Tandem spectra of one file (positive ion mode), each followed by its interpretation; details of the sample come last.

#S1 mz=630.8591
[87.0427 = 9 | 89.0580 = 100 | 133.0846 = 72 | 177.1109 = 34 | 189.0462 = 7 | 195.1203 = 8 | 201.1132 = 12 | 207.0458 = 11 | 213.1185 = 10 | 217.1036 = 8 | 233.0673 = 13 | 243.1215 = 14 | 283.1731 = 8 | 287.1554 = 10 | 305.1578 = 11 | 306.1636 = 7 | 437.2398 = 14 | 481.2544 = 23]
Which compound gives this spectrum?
No confident formula. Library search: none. Retention time: 2.7 min.

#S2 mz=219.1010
[115.0513 = 5 | 117.0701 = 14 (C9H9+) | 129.0703 = 4 (C10H9+ (loss of C3H6O3)) | 130.0711 = 3 | 131.0842 = 5 (C10H11+ (loss of C3H4O3)) | 139.0522 = 4 | 145.1006 = 28 (C11H13+ (loss of C2H2O3)) | 146.0700 = 6 | 154.0488 = 3 | 155.0851 = 14 (C12H11+ (loss of CH2O2 + H2O)) | 157.0639 = 6 (C11H9O+ (loss of C2H6O2)) | 163.0719 = 17 | 164.0763 = 4 | 173.0958 = 46 (C12H13O+ (loss of CH2O2)) | 174.1016 = 7 | 191.1081 = 24 | 196.0949 = 3 | 219.1013 = 100 (C13H15O3+ precursor)]
Identity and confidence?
Composition C13H15O3+; not identified further. Estimated probability 1.00. Retention time: 2.9 min.
Candidates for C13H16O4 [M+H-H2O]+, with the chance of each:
  Ibuprofen carboxy acid, CC(Cc1ccc(C(C)C(=O)O)cc1)C(=O)O, p=0.30
  none of these, p=0.70

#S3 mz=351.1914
[91.0270 = 11 | 124.0717 = 32 | 136.0730 = 34 | 137.0628 = 7 | 151.0589 = 9 (C5H11O5+) | 159.0930 = 9 | 164.0688 = 83 | 166.0975 = 8 | 182.0557 = 8 | 182.0804 = 100 (C9H12NO3+) | 183.0820 = 30 | 185.0775 = 8 | 189.0978 = 10 | 210.1105 = 9 (C11H16NO3+) | 212.1229 = 7 | 239.0604 = 8 | 283.2223 = 8 | 328.0801 = 8]
Annotation?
C18H27N2O5+; most likely C18H26N2O5 as [M+H]+. No structure assigned. Estimated probability 0.80. Retention time: 2.8 min.
Candidates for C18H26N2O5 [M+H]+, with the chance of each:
  CN(C)c1ccc(C(=O)OCC(=O)NC2CCCCC(O)C2)cc1O (in silico), p=0.10
  none of these, p=0.90

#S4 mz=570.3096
[121.0637 = 12 (C8H9O+) | 131.0848 = 10 (C10H11+) | 159.1159 = 9 (C12H15+) | 161.1305 = 22 | 184.0595 = 15 (C8H10NO4+) | 255.2070 = 13 | 353.1711 = 9 | 354.1758 = 9 | 394.3142 = 8 | 412.3268 = 11 | 430.3246 = 8 | 454.3398 = 11 | 463.2527 = 9 (C25H37NO7+•) | 492.2783 = 10 (C27H42NO5S+ (loss of C2H6O3)) | 510.2866 = 59 (C27H44NO6S+ (loss of C2H4O2)) | 511.2862 = 9 | 552.2988 = 9 (C29H46NO7S+ (loss of H2O)) | 570.3061 = 100 (C29H48NO8S+ precursor)]
Which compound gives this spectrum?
Tentative composition C29H48NO8S+. Estimated probability 0.55. Retention time: 2.9 min.

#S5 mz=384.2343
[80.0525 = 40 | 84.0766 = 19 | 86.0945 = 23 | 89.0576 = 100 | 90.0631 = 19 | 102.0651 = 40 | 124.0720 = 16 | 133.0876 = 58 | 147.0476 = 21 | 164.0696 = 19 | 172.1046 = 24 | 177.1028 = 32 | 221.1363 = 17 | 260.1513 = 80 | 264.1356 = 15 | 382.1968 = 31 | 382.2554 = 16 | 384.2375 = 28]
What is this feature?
Small ions: 102.0651 C3H8N3O+. No confident formula. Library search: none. Retention time: 2.7 min.

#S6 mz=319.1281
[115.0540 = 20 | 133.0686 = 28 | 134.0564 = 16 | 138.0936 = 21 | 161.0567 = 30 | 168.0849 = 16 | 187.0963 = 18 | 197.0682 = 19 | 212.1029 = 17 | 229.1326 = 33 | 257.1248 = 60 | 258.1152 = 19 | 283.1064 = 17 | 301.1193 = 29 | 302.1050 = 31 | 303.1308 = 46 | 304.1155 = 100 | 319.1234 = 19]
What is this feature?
Mass differences fit 2 H2O to 283.1064. Small ions: 115.0540 C9H7+. No confident formula. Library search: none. Retention time: 2.7 min.

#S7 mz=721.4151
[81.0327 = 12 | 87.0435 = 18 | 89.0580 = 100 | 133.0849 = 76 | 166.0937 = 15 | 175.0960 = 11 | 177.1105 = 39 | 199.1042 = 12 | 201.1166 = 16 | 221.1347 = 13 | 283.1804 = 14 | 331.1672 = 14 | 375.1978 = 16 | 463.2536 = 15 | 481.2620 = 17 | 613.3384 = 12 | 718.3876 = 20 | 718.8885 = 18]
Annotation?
Small ions: 87.0435 C4H7O2+. No confident formula. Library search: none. Retention time: 2.8 min.

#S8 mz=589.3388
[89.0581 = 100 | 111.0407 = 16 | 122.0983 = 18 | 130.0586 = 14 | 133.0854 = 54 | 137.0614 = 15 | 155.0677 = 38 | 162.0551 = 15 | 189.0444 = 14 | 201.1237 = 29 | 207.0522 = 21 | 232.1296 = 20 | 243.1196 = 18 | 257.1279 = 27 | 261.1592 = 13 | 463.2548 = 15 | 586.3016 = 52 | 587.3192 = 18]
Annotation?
No confident formula. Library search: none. Retention time: 2.7 min.

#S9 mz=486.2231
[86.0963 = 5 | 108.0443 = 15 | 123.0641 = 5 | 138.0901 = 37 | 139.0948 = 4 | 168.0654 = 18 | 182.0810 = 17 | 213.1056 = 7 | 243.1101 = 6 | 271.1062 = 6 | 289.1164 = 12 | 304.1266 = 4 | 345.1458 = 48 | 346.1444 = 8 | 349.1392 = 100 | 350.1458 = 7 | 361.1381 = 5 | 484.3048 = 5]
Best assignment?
Small ions: 168.0654 C8H10NO3+, 108.0443 C6H6NO+. No confident formula. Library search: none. Retention time: 2.8 min.

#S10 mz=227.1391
[97.0275 = 8 (C5H5O2+) | 114.0516 = 4 | 114.0672 = 4 | 130.0709 = 3 | 131.9865 = 4 | 133.0817 = 4 | 157.0600 = 100 (C6H9N2O3+ (loss of C5H10)) | 158.0176 = 3 | 158.0666 = 3 | 164.0502 = 4 | 172.0617 = 3 | 180.1737 = 3 | 185.0911 = 3 | 189.1607 = 3 | 193.0891 = 4 | 212.1994 = 3 | 213.1651 = 3 | 227.1363 = 23 (C11H19N2O3+ precursor)]
Best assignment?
[M+H]+ of C11H18N2O3; best candidate, uncertain: pentobarbital, CCCC(C)C1(CC)C(=O)NC(=O)NC1=O. This scan alone may not settle the call. Estimated probability 0.53. Retention time: 3.0 min.
Candidates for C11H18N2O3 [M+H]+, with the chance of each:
  pentobarbital, CCCC(C)C1(CC)C(=O)NC(=O)NC1=O, p=0.53
  5-ethyl-5-pentan-3-yl-1,3-diazinane-2,4,6-trione, CCC(CC)C1(CC)C(=O)NC(=O)NC1=O, p=0.09
  Amobarbital, CCC1(CCC(C)C)C(=O)N=C(O)NC1=O, p=0.05
  none of these, p=0.33

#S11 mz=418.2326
[89.0585 = 7 | 144.0739 = 4 | 147.0878 = 5 | 159.0999 = 3 | 166.0840 = 12 | 175.0953 = 3 (C8H15O4+) | 188.1074 = 3 (C12H14NO+) | 193.0966 = 14 (C10H13N2O2+) | 205.0992 = 6 (C16H13+) | 249.1621 = 3 (C19H21+) | 293.1493 = 10 (C15H21N2O4+) | 294.1552 = 36 (C15H22N2O4+•) | 295.1607 = 3 | 319.1658 = 8 (C17H23N2O4+ (loss of C5H9NO)) | 320.1712 = 3 | 372.2268 = 4 (C21H30N3O3+ (loss of CH2O2)) | 416.2155 = 6 | 418.2332 = 100 (C22H32N3O5+ precursor)]
Identity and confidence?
Tentative composition C22H32N3O5+. This scan alone may not settle the call. Estimated probability 0.77. Retention time: 2.7 min.

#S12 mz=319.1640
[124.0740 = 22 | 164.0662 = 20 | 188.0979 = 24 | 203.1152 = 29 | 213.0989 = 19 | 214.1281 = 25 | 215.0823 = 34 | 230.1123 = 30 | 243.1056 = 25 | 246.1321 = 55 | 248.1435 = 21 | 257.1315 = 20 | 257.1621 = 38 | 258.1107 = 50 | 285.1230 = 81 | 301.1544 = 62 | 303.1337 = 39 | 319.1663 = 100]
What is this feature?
Composition C17H23N2O4+; not identified further. This scan alone may not settle the call. Retention time: 2.7 min.

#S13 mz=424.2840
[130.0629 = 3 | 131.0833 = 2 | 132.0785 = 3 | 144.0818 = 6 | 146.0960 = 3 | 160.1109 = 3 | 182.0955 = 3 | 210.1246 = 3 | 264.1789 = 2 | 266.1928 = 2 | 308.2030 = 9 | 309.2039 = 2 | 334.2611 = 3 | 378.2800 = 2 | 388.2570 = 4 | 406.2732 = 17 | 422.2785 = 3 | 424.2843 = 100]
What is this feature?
Mass differences fit H2O to 406.2732. Small ions: 160.1109 C11H14N+, 146.0960 C10H12N+. No confident formula. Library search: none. Retention time: 3.0 min.

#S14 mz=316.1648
[86.0948 = 53 | 130.0629 = 13 | 132.0779 = 30 | 157.0972 = 20 (C7H13N2O2+) | 166.0839 = 13 | 185.0910 = 62 (C8H13N2O3+) | 194.0801 = 10 (C10H12NO3+) | 229.1325 = 35 (C14H17N2O+ (loss of C3H5NO2)) | 257.1278 = 24 (C15H17N2O2+ (loss of C2H5NO)) | 271.1443 = 59 (C16H19N2O2+ (loss of CH3NO)) | 272.1473 = 21 | 272.1729 = 15 | 273.1708 = 10 | 289.1534 = 100 (C16H21N2O3+ (loss of HCN)) | 299.1387 = 49 (C17H19N2O3+ (loss of NH3)) | 300.1417 = 12 | 302.1015 = 22 | 316.1635 = 27 (C17H22N3O3+ precursor)]
Which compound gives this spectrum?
C17H22N3O3+; most likely C17H21N3O3 as [M+H]+. No structure assigned. Estimated probability 0.82. Retention time: 2.8 min.
Candidates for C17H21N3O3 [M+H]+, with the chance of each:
  CC(C)CC1NC(=O)C2CC3(O)c4ccccc4NC3N2C1=O, p=0.07
  CC(C)CC1C(=O)NC(Cc2c[nH]c3ccccc23)C(=O)N1O, p=0.04
  CC(C)CC1NC(=O)C(Cc2c[nH]c3ccccc23)N(O)C1=O, p=0.03
  CC1CCCN1C(=O)OC(=O)C(N)Cc1c[nH]c2ccccc12, p=0.03
  none of these, p=0.83

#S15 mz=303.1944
[95.0835 = 9 | 129.0671 = 8 | 143.0859 = 8 (C11H11+) | 145.0985 = 9 | 159.1185 = 10 | 199.1453 = 32 | 227.1428 = 29 (C16H19O+ (loss of C3H8O2)) | 229.1308 = 10 | 239.1794 = 44 (C18H23+ (loss of CH2O2 + H2O)) | 245.1555 = 16 | 255.1139 = 9 | 257.1889 = 100 (C18H25O+ (loss of CH2O2)) | 258.1963 = 22 (C18H26O+•) | 267.1777 = 12 | 285.1213 = 8 | 285.1846 = 96 (C19H25O2+ (loss of H2O)) | 286.1886 = 17 | 303.1950 = 98 (C19H27O3+ precursor)]
Which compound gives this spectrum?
Composition C19H27O3+; not identified further. This scan alone may not settle the call. Estimated probability 0.97. Retention time: 3.0 min.

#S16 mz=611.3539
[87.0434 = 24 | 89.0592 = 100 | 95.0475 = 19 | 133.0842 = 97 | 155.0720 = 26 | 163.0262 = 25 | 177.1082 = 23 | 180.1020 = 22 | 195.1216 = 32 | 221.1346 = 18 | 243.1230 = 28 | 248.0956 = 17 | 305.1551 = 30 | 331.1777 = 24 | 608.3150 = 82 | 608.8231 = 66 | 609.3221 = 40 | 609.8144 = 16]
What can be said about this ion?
Small ions: 89.0592 C4H9O2+, 87.0434 C4H7O2+. Commonly read as 89.0592 (polyethylene glycol unit), though other structures fit. No confident formula. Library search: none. Retention time: 2.7 min.

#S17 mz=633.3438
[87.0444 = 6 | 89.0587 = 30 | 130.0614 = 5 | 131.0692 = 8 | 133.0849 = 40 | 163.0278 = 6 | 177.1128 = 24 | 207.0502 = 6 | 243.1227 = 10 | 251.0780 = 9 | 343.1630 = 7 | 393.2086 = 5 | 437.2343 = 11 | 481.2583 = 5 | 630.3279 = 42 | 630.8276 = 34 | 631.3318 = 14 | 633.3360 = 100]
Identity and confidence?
Small ions: 89.0587 C4H9O2+, 87.0444 C4H7O2+. Commonly read as 89.0587 (polyethylene glycol unit), though other structures fit. No confident formula. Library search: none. Retention time: 2.7 min.

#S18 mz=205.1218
[91.0530 = 9 (C7H7+) | 105.0717 = 15 | 107.0438 = 30 | 108.0482 = 5 | 117.0693 = 30 (C9H9+ (loss of C4H8O2)) | 118.0768 = 7 | 119.0838 = 14 | 129.0688 = 7 (C10H9+ (loss of C3H8O2)) | 131.0835 = 9 | 146.0654 = 10 | 159.1161 = 81 (C12H15+ (loss of CH2O2)) | 160.1198 = 6 | 163.0746 = 100 (C10H11O2+ (loss of C3H6)) | 164.0798 = 10 | 177.0874 = 12 | 178.0943 = 7 | 202.0414 = 8 | 205.1204 = 52 (C13H17O2+ precursor)]
Identity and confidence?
C13H17O2+; most likely C13H16O2 as [M+H]+. No structure assigned. This scan alone may not settle the call. Estimated probability 0.75. Retention time: 2.9 min.

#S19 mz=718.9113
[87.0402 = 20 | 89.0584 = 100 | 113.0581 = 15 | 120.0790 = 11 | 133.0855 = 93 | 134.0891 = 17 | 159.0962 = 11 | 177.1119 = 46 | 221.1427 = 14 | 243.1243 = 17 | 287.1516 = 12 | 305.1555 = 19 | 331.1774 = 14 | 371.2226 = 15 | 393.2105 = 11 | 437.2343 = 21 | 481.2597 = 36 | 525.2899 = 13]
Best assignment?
Small ions: 89.0584 C4H9O2+. Commonly read as 89.0584 (polyethylene glycol unit), though other structures fit. No confident formula. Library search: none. Retention time: 2.8 min.

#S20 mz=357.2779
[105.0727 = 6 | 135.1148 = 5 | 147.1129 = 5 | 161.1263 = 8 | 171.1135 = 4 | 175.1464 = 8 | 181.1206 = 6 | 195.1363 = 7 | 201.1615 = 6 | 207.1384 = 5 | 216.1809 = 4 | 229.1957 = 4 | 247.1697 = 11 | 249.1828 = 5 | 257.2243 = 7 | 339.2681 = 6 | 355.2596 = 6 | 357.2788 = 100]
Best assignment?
Composition C24H37O2+; not identified further. Retention time: 3.1 min.

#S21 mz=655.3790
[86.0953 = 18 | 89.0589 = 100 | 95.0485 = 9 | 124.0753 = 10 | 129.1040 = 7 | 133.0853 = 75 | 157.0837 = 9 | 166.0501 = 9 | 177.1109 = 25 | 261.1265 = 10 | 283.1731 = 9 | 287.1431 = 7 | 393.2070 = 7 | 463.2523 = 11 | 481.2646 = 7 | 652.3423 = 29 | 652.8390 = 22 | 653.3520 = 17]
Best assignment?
Small ions: 89.0589 C4H9O2+, 86.0953 C5H12N+. Commonly read as 89.0589 (polyethylene glycol unit), 86.0953 (leucine or isoleucine immonium), though other structures fit. No confident formula. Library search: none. Retention time: 2.8 min.

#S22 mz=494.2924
[98.0962 = 3 | 131.0866 = 2 | 137.1052 = 2 | 148.0730 = 2 | 159.0938 = 2 | 204.0883 = 2 | 215.1154 = 2 | 259.0927 = 2 | 380.2986 = 2 | 394.3093 = 2 | 396.3250 = 54 (C27H42NO+ (loss of H2O4S)) | 397.3310 = 20 | 398.3326 = 2 | 412.3241 = 2 | 414.3361 = 100 (C27H44NO2+ (loss of SO3)) | 415.3384 = 26 | 416.3400 = 6 | 494.2904 = 40 (C27H44NO5S+ precursor)]
Best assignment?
C27H44NO5S+; most likely C27H43NO5S as [M+H]+. No structure assigned. Estimated probability 0.79. Retention time: 2.9 min.

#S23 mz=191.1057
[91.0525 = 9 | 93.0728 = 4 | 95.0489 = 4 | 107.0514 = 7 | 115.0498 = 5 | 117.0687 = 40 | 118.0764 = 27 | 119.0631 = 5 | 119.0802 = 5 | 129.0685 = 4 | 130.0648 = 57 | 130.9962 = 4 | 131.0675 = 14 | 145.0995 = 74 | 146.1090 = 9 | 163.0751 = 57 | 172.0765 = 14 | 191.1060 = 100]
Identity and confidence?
Composition C12H15O2+; not identified further. This scan alone may not settle the call. Retention time: 2.9 min.

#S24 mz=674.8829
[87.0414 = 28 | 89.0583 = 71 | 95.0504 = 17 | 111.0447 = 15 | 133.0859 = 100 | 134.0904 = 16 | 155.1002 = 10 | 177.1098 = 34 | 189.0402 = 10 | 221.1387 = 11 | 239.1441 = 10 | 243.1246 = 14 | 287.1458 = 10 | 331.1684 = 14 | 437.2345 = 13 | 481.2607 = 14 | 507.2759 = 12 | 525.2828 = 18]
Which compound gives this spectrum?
Small ions: 133.0859 C6H13O3+, 111.0447 C6H7O2+. Commonly read as 133.0859 (polyethylene glycol unit), though other structures fit. No confident formula. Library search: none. Retention time: 2.8 min.

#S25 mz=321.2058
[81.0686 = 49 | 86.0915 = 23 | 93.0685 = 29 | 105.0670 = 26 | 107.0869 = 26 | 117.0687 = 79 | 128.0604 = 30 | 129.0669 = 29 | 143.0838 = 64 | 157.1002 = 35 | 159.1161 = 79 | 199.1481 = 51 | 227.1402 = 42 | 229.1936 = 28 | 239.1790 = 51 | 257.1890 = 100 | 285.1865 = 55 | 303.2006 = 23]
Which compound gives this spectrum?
C19H29O4+; most likely C19H28O4 as [M+H]+. No structure assigned. Retention time: 3.0 min.

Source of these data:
Organism or sample type: Homo sapiens
MS platform: maXis
Material: feces
Extract: methanol-water (1:1)
Method: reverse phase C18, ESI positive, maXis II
Clinical group: healthy
Study: twin study
